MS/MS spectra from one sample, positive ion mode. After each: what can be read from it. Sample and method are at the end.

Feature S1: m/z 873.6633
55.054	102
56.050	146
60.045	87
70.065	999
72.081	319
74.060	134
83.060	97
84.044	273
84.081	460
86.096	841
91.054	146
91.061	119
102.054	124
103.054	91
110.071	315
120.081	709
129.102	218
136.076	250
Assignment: Small ions: 136.076 C8H10NO+, 129.102 C6H13N2O+, 120.081 C8H10N+, 110.071 C5H8N3+, 103.054 C8H7+, 102.054 C4H8NO2+, 91.054 C7H7+, 86.096 C5H12N+, 84.081 C5H10N+, 84.044 C4H6NO+, 83.060 C4H7N2+, 74.060 C3H8NO+, 72.081 C4H10N+, 70.065 C4H8N+, 60.045 C2H6NO+, 56.050 C3H6N+, 55.054 C4H7+. Commonly read as 136.076 (tyrosine immonium), 120.081 (phenylalanine immonium), 110.071 (histidine immonium), though other structures fit. Retention time: 5.4 min.

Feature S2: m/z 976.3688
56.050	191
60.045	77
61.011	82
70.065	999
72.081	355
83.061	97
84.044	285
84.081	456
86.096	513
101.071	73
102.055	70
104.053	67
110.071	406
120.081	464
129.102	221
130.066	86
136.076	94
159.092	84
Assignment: Small ions: 136.076 C8H10NO+, 129.102 C6H13N2O+, 120.081 C8H10N+, 110.071 C5H8N3+, 102.055 C4H8NO2+, 101.071 C4H9N2O+, 86.096 C5H12N+, 84.081 C5H10N+, 84.044 C4H6NO+, 83.061 C4H7N2+, 72.081 C4H10N+, 70.065 C4H8N+, 60.045 C2H6NO+, 56.050 C3H6N+. Commonly read as 120.081 (phenylalanine immonium), 110.071 (histidine immonium), 86.096 (leucine or isoleucine immonium), though other structures fit. Retention time: 5.6 min.

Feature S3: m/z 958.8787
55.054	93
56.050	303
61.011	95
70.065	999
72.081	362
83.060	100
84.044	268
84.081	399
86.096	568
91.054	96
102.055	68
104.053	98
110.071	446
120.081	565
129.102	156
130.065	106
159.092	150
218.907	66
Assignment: Small ions: 159.092 C10H11N2+, 130.065 C9H8N+, 129.102 C6H13N2O+, 120.081 C8H10N+, 110.071 C5H8N3+, 102.055 C4H8NO2+, 91.054 C7H7+, 86.096 C5H12N+, 84.081 C5H10N+, 84.044 C4H6NO+, 83.060 C4H7N2+, 72.081 C4H10N+, 70.065 C4H8N+, 56.050 C3H6N+, 55.054 C4H7+. Commonly read as 120.081 (phenylalanine immonium), 110.071 (histidine immonium), 86.096 (leucine or isoleucine immonium), though other structures fit. Retention time: 5.6 min.

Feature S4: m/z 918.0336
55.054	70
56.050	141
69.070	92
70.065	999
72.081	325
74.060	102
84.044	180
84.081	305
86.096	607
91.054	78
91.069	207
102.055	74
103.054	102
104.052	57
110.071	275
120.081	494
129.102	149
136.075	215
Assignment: Small ions: 136.075 C8H10NO+, 129.102 C6H13N2O+, 120.081 C8H10N+, 110.071 C5H8N3+, 103.054 C8H7+, 102.055 C4H8NO2+, 91.054 C7H7+, 86.096 C5H12N+, 84.081 C5H10N+, 84.044 C4H6NO+, 74.060 C3H8NO+, 72.081 C4H10N+, 70.065 C4H8N+, 69.070 C5H9+, 56.050 C3H6N+, 55.054 C4H7+. Commonly read as 136.075 (tyrosine immonium), 120.081 (phenylalanine immonium), 110.071 (histidine immonium), though other structures fit. Retention time: 5.4 min.

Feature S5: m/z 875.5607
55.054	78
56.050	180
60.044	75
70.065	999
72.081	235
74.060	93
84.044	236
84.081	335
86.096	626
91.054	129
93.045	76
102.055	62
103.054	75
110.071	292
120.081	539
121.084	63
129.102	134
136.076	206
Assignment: Best ion formula, uncertain: C48H79N2O12+. Another ion of the same compound would help confirm this. (p = 0.65). Retention time: 5.3 min.
Peak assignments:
55.054 C4H7+
56.050 C3H6N+
60.044 C2H6NO+
70.065 C4H8N+
72.081 C4H10N+
74.060 C3H8NO+
84.044 C4H6NO+
84.081 C5H10N+
86.096 C5H12N+
91.054 C7H7+
93.045 C5H5N2+
102.055 C4H8NO2+
103.054 C8H7+
120.081 C8H10N+
129.102 C6H13N2O+
136.076 C8H10NO+

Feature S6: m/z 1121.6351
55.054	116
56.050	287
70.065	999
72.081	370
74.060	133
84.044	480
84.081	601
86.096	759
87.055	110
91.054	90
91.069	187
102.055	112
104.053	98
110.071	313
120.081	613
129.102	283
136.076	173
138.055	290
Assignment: Small ions: 138.055 C7H8NO2+, 136.076 C8H10NO+, 129.102 C6H13N2O+, 120.081 C8H10N+, 110.071 C5H8N3+, 102.055 C4H8NO2+, 91.054 C7H7+, 87.055 C3H7N2O+, 86.096 C5H12N+, 84.081 C5H10N+, 84.044 C4H6NO+, 74.060 C3H8NO+, 72.081 C4H10N+, 70.065 C4H8N+, 56.050 C3H6N+, 55.054 C4H7+. Commonly read as 136.076 (tyrosine immonium), 120.081 (phenylalanine immonium), 110.071 (histidine immonium), though other structures fit. Retention time: 5.4 min.

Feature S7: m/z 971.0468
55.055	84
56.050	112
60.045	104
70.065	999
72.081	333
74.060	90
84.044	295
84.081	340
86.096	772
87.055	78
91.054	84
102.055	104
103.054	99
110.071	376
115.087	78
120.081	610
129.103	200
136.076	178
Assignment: Small ions: 120.081 C8H10N+, 115.087 C5H11N2O+, 110.071 C5H8N3+, 103.054 C8H7+, 102.055 C4H8NO2+, 91.054 C7H7+, 87.055 C3H7N2O+, 86.096 C5H12N+, 84.081 C5H10N+, 84.044 C4H6NO+, 74.060 C3H8NO+, 72.081 C4H10N+, 70.065 C4H8N+, 60.045 C2H6NO+, 56.050 C3H6N+, 55.055 C4H7+. Commonly read as 120.081 (phenylalanine immonium), 110.071 (histidine immonium), 86.096 (leucine or isoleucine immonium), though other structures fit. Retention time: 5.4 min.

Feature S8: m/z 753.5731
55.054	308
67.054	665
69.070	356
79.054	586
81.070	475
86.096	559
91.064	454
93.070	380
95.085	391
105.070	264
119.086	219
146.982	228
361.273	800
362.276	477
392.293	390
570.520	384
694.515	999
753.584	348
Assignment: Small ions: 119.086 C9H11+, 105.070 C8H9+, 95.085 C7H11+, 93.070 C7H9+, 86.096 C5H12N+, 81.070 C6H9+, 79.054 C6H7+, 69.070 C5H9+, 67.054 C5H7+, 55.054 C4H7+. Commonly read as 86.096 (leucine or isoleucine immonium), though other structures fit. Retention time: 9.0 min.

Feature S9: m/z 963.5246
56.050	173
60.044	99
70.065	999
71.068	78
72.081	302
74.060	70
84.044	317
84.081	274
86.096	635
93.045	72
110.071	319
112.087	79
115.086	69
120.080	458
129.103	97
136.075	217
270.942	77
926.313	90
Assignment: Small ions: 136.075 C8H10NO+, 129.103 C6H13N2O+, 120.080 C8H10N+, 112.087 C5H10N3+, 110.071 C5H8N3+, 93.045 C5H5N2+, 86.096 C5H12N+, 84.081 C5H10N+, 84.044 C4H6NO+, 74.060 C3H8NO+, 72.081 C4H10N+, 70.065 C4H8N+, 60.044 C2H6NO+, 56.050 C3H6N+. Commonly read as 136.075 (tyrosine immonium), 120.080 (phenylalanine immonium), 110.071 (histidine immonium), though other structures fit. Retention time: 5.4 min.

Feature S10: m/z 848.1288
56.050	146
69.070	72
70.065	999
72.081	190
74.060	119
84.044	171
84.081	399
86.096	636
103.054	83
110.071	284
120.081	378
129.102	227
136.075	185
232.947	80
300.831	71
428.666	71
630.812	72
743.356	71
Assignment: Small ions: 136.075 C8H10NO+, 129.102 C6H13N2O+, 120.081 C8H10N+, 110.071 C5H8N3+, 103.054 C8H7+, 86.096 C5H12N+, 84.081 C5H10N+, 84.044 C4H6NO+, 74.060 C3H8NO+, 72.081 C4H10N+, 70.065 C4H8N+, 69.070 C5H9+, 56.050 C3H6N+. Commonly read as 136.075 (tyrosine immonium), 120.081 (phenylalanine immonium), 110.071 (histidine immonium), though other structures fit. Retention time: 5.4 min.

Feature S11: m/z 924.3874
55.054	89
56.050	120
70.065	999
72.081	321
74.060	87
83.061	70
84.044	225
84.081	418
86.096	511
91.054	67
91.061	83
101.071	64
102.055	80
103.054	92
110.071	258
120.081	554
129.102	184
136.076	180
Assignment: Small ions: 136.076 C8H10NO+, 129.102 C6H13N2O+, 120.081 C8H10N+, 110.071 C5H8N3+, 103.054 C8H7+, 102.055 C4H8NO2+, 101.071 C4H9N2O+, 91.054 C7H7+, 86.096 C5H12N+, 84.081 C5H10N+, 84.044 C4H6NO+, 83.061 C4H7N2+, 74.060 C3H8NO+, 72.081 C4H10N+, 70.065 C4H8N+, 56.050 C3H6N+, 55.054 C4H7+. Commonly read as 136.076 (tyrosine immonium), 120.081 (phenylalanine immonium), 110.071 (histidine immonium), though other structures fit. Retention time: 5.3 min.

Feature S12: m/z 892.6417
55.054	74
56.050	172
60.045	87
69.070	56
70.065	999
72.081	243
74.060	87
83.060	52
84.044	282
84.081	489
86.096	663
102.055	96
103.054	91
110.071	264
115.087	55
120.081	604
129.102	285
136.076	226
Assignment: Small ions: 136.076 C8H10NO+, 129.102 C6H13N2O+, 120.081 C8H10N+, 115.087 C5H11N2O+, 110.071 C5H8N3+, 103.054 C8H7+, 102.055 C4H8NO2+, 86.096 C5H12N+, 84.081 C5H10N+, 84.044 C4H6NO+, 83.060 C4H7N2+, 74.060 C3H8NO+, 72.081 C4H10N+, 70.065 C4H8N+, 69.070 C5H9+, 60.045 C2H6NO+, 56.050 C3H6N+, 55.054 C4H7+. Commonly read as 136.076 (tyrosine immonium), 120.081 (phenylalanine immonium), 110.071 (histidine immonium), though other structures fit. Retention time: 5.3 min.

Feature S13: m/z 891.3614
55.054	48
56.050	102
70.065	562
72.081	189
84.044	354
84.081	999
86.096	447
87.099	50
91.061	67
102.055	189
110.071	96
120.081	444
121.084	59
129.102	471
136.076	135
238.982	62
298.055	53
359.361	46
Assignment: Small ions: 136.076 C8H10NO+, 129.102 C6H13N2O+, 120.081 C8H10N+, 110.071 C5H8N3+, 102.055 C4H8NO2+, 86.096 C5H12N+, 84.081 C5H10N+, 84.044 C4H6NO+, 72.081 C4H10N+, 70.065 C4H8N+, 56.050 C3H6N+. Commonly read as 120.081 (phenylalanine immonium), 86.096 (leucine or isoleucine immonium), 84.081 (lysine or pipecolate immonium), though other structures fit. Retention time: 5.5 min.

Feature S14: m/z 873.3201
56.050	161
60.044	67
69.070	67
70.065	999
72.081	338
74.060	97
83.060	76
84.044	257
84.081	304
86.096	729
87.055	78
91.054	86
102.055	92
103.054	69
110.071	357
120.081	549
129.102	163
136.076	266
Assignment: Small ions: 136.076 C8H10NO+, 129.102 C6H13N2O+, 120.081 C8H10N+, 110.071 C5H8N3+, 103.054 C8H7+, 102.055 C4H8NO2+, 91.054 C7H7+, 87.055 C3H7N2O+, 86.096 C5H12N+, 84.081 C5H10N+, 84.044 C4H6NO+, 83.060 C4H7N2+, 74.060 C3H8NO+, 72.081 C4H10N+, 70.065 C4H8N+, 69.070 C5H9+, 60.044 C2H6NO+, 56.050 C3H6N+. Commonly read as 136.076 (tyrosine immonium), 120.081 (phenylalanine immonium), 110.071 (histidine immonium), though other structures fit. Retention time: 5.3 min.

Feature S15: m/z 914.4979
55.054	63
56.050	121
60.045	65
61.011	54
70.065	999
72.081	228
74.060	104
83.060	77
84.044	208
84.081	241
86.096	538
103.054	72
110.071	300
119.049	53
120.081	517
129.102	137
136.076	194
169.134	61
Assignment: Small ions: 169.134 C9H17N2O+, 136.076 C8H10NO+, 129.102 C6H13N2O+, 120.081 C8H10N+, 110.071 C5H8N3+, 103.054 C8H7+, 86.096 C5H12N+, 84.081 C5H10N+, 84.044 C4H6NO+, 83.060 C4H7N2+, 74.060 C3H8NO+, 72.081 C4H10N+, 70.065 C4H8N+, 60.045 C2H6NO+, 56.050 C3H6N+, 55.054 C4H7+. Commonly read as 136.076 (tyrosine immonium), 120.081 (phenylalanine immonium), 110.071 (histidine immonium), though other structures fit. Retention time: 5.3 min.

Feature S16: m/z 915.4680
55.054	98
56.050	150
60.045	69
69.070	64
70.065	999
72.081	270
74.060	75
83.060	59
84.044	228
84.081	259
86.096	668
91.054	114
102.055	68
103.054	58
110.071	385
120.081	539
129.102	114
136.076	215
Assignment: Small ions: 136.076 C8H10NO+, 129.102 C6H13N2O+, 120.081 C8H10N+, 110.071 C5H8N3+, 103.054 C8H7+, 102.055 C4H8NO2+, 91.054 C7H7+, 86.096 C5H12N+, 84.081 C5H10N+, 84.044 C4H6NO+, 83.060 C4H7N2+, 74.060 C3H8NO+, 72.081 C4H10N+, 70.065 C4H8N+, 69.070 C5H9+, 60.045 C2H6NO+, 56.050 C3H6N+, 55.054 C4H7+. Commonly read as 136.076 (tyrosine immonium), 120.081 (phenylalanine immonium), 110.071 (histidine immonium), though other structures fit. Retention time: 5.4 min.

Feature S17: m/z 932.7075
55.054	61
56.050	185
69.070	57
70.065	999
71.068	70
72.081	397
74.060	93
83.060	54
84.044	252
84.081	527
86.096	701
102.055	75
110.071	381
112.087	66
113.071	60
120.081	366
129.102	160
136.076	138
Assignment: Small ions: 136.076 C8H10NO+, 129.102 C6H13N2O+, 120.081 C8H10N+, 113.071 C5H9N2O+, 112.087 C5H10N3+, 110.071 C5H8N3+, 102.055 C4H8NO2+, 86.096 C5H12N+, 84.081 C5H10N+, 84.044 C4H6NO+, 83.060 C4H7N2+, 74.060 C3H8NO+, 72.081 C4H10N+, 70.065 C4H8N+, 69.070 C5H9+, 56.050 C3H6N+, 55.054 C4H7+. Commonly read as 120.081 (phenylalanine immonium), 110.071 (histidine immonium), 86.096 (leucine or isoleucine immonium), though other structures fit. Retention time: 5.3 min.

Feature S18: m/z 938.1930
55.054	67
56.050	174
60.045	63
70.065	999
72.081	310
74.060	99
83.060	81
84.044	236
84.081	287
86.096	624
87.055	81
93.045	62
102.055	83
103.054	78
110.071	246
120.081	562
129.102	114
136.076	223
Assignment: Small ions: 136.076 C8H10NO+, 129.102 C6H13N2O+, 120.081 C8H10N+, 110.071 C5H8N3+, 103.054 C8H7+, 102.055 C4H8NO2+, 93.045 C5H5N2+, 87.055 C3H7N2O+, 86.096 C5H12N+, 84.081 C5H10N+, 84.044 C4H6NO+, 83.060 C4H7N2+, 74.060 C3H8NO+, 72.081 C4H10N+, 70.065 C4H8N+, 60.045 C2H6NO+, 56.050 C3H6N+, 55.054 C4H7+. Commonly read as 136.076 (tyrosine immonium), 120.081 (phenylalanine immonium), 110.071 (histidine immonium), though other structures fit. Retention time: 5.3 min.

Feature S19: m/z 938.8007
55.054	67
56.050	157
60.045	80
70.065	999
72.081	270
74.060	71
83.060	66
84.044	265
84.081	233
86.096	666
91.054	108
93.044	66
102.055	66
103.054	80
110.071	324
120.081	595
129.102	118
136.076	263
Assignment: Small ions: 136.076 C8H10NO+, 129.102 C6H13N2O+, 120.081 C8H10N+, 110.071 C5H8N3+, 103.054 C8H7+, 102.055 C4H8NO2+, 93.044 C5H5N2+, 91.054 C7H7+, 86.096 C5H12N+, 84.081 C5H10N+, 84.044 C4H6NO+, 83.060 C4H7N2+, 74.060 C3H8NO+, 72.081 C4H10N+, 70.065 C4H8N+, 60.045 C2H6NO+, 56.050 C3H6N+, 55.054 C4H7+. Commonly read as 136.076 (tyrosine immonium), 120.081 (phenylalanine immonium), 110.071 (histidine immonium), though other structures fit. Retention time: 5.3 min.

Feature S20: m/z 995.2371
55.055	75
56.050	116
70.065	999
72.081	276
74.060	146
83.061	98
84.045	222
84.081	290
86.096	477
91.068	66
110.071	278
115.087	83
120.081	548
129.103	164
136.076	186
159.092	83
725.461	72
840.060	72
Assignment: Small ions: 159.092 C10H11N2+, 136.076 C8H10NO+, 129.103 C6H13N2O+, 120.081 C8H10N+, 115.087 C5H11N2O+, 110.071 C5H8N3+, 86.096 C5H12N+, 84.081 C5H10N+, 84.045 C4H6NO+, 83.061 C4H7N2+, 74.060 C3H8NO+, 72.081 C4H10N+, 70.065 C4H8N+, 56.050 C3H6N+, 55.055 C4H7+. Commonly read as 136.076 (tyrosine immonium), 120.081 (phenylalanine immonium), 110.071 (histidine immonium), though other structures fit. Retention time: 5.4 min.

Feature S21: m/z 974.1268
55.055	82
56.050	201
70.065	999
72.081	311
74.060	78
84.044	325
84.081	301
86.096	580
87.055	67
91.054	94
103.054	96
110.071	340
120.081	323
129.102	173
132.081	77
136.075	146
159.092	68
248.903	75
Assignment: Small ions: 159.092 C10H11N2+, 136.075 C8H10NO+, 132.081 C9H10N+, 129.102 C6H13N2O+, 120.081 C8H10N+, 110.071 C5H8N3+, 103.054 C8H7+, 91.054 C7H7+, 87.055 C3H7N2O+, 86.096 C5H12N+, 84.081 C5H10N+, 84.044 C4H6NO+, 74.060 C3H8NO+, 72.081 C4H10N+, 70.065 C4H8N+, 56.050 C3H6N+, 55.055 C4H7+. Commonly read as 120.081 (phenylalanine immonium), 110.071 (histidine immonium), 86.096 (leucine or isoleucine immonium), though other structures fit. Retention time: 5.6 min.

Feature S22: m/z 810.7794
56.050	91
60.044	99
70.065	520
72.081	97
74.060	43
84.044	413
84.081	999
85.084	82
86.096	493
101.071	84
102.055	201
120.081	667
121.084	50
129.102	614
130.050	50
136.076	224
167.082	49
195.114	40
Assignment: Small ions: 136.076 C8H10NO+, 130.050 C5H8NO3+, 129.102 C6H13N2O+, 120.081 C8H10N+, 102.055 C4H8NO2+, 101.071 C4H9N2O+, 86.096 C5H12N+, 84.081 C5H10N+, 84.044 C4H6NO+, 72.081 C4H10N+, 70.065 C4H8N+, 60.044 C2H6NO+, 56.050 C3H6N+. Commonly read as 136.076 (tyrosine immonium), 120.081 (phenylalanine immonium), 84.081 (lysine or pipecolate immonium), though other structures fit. Retention time: 5.3 min.

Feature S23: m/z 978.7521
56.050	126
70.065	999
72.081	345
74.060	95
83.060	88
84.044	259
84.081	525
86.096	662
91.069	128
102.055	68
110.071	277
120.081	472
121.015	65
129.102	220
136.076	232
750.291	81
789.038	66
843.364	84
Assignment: Small ions: 136.076 C8H10NO+, 129.102 C6H13N2O+, 120.081 C8H10N+, 110.071 C5H8N3+, 102.055 C4H8NO2+, 86.096 C5H12N+, 84.081 C5H10N+, 84.044 C4H6NO+, 83.060 C4H7N2+, 74.060 C3H8NO+, 72.081 C4H10N+, 70.065 C4H8N+, 56.050 C3H6N+. Commonly read as 136.076 (tyrosine immonium), 120.081 (phenylalanine immonium), 110.071 (histidine immonium), though other structures fit. Retention time: 5.3 min.

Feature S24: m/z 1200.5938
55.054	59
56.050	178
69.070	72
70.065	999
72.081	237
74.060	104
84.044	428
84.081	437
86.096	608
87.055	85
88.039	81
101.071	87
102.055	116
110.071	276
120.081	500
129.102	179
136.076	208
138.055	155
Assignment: Small ions: 138.055 C7H8NO2+, 129.102 C6H13N2O+, 120.081 C8H10N+, 110.071 C5H8N3+, 102.055 C4H8NO2+, 101.071 C4H9N2O+, 88.039 C3H6NO2+, 87.055 C3H7N2O+, 86.096 C5H12N+, 84.081 C5H10N+, 84.044 C4H6NO+, 74.060 C3H8NO+, 72.081 C4H10N+, 70.065 C4H8N+, 69.070 C5H9+, 56.050 C3H6N+, 55.054 C4H7+. Commonly read as 120.081 (phenylalanine immonium), 110.071 (histidine immonium), 86.096 (leucine or isoleucine immonium), though other structures fit. Retention time: 5.4 min.

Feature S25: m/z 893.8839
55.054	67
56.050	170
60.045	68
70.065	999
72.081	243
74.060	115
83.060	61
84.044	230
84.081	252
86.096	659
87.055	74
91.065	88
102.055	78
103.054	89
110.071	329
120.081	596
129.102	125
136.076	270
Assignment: Small ions: 136.076 C8H10NO+, 129.102 C6H13N2O+, 120.081 C8H10N+, 110.071 C5H8N3+, 103.054 C8H7+, 102.055 C4H8NO2+, 87.055 C3H7N2O+, 86.096 C5H12N+, 84.081 C5H10N+, 84.044 C4H6NO+, 83.060 C4H7N2+, 74.060 C3H8NO+, 72.081 C4H10N+, 70.065 C4H8N+, 60.045 C2H6NO+, 56.050 C3H6N+, 55.054 C4H7+. Commonly read as 136.076 (tyrosine immonium), 120.081 (phenylalanine immonium), 110.071 (histidine immonium), though other structures fit. Retention time: 5.3 min.

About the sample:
Organism: Mus musculus
MS platform: Q Exactive
Extract: 70% methanol
Material: kidney
Genotype: wild type
Study: BAAT knockout mouse metabolome
